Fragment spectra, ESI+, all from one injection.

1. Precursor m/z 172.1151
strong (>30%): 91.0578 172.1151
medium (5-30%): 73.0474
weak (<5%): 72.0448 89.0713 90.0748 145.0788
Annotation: Unassigned. RT 17.2 min.

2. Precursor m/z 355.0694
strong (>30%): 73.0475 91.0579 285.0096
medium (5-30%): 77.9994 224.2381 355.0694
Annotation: Reads as siloxane background ion. A better scan would help confirm this. RT 17.2 min.

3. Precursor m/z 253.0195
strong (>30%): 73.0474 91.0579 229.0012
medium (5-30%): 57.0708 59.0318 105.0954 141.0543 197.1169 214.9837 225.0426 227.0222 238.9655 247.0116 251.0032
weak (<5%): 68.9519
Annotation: Probably not a sample metabolite as such: iron adduct ion, FeC7H17O4S+. RT 17.2 min.

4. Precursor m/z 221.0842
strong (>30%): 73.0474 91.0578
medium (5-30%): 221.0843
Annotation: Reads as metal adduct ion. RT 17.2 min.

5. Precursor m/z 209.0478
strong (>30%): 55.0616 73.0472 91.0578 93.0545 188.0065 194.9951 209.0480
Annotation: Reads as metal adduct ion. A better scan would help confirm this. RT 17.2 min.

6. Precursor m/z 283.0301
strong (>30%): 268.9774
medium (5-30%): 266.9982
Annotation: Reads as inorganic or metal-containing ion. RT 17.3 min.

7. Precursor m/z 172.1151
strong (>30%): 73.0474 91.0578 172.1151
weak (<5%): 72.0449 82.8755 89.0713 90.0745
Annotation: Unknown. RT 17.3 min.

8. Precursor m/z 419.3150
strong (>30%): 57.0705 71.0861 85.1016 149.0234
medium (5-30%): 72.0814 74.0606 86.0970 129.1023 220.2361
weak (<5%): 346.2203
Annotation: Ranked ion formulas (unconfirmed): C26H43O4+, score 0.81. If right, neutral C26H42O4, [M+H]+. If C26H43O4+: main product ions: 149.0234 C8H5O3+, 85.1016 C6H13+, 71.0861 C5H11+, 57.0705 C4H9+. RT 17.3 min.

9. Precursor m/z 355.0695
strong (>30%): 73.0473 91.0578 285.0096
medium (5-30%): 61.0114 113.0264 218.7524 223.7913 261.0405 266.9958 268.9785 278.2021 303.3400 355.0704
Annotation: Reads as siloxane background ion. RT 17.3 min.

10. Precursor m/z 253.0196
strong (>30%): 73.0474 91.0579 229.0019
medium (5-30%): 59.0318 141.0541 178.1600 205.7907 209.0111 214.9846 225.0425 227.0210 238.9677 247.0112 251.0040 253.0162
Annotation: Probably not a sample metabolite as such: iron adduct ion, FeC7H17O4S+. RT 17.3 min.

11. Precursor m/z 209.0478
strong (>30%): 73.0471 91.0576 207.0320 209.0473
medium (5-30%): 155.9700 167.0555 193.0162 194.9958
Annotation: Reads as siloxane background ion. RT 17.3 min.

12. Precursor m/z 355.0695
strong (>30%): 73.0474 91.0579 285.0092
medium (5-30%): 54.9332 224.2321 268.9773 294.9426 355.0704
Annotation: Reads as siloxane background ion. RT 17.4 min.

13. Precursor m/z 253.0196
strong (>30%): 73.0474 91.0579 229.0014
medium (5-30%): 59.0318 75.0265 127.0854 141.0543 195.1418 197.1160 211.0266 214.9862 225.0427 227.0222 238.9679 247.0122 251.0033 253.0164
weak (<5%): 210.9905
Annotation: Probably not a sample metabolite as such: iron adduct ion, FeC7H17O4S+. RT 17.4 min.

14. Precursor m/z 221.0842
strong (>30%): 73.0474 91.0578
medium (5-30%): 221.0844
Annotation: Reads as metal adduct ion. RT 17.4 min.

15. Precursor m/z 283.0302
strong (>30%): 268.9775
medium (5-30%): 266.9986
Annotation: Reads as inorganic or metal-containing ion. RT 17.4 min.

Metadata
Instrument: Q Exactive HF
Study design: Method validation of native metabolomics, where chymotrypsin is infused post-column to detect protein-small molecule binding. Runs include a cyanobacterial crude extract, blanks, QC and standards or purified compounds tested for binding.
Dose: 10 ug/mL
Run type: standard
Material: galinamide
Data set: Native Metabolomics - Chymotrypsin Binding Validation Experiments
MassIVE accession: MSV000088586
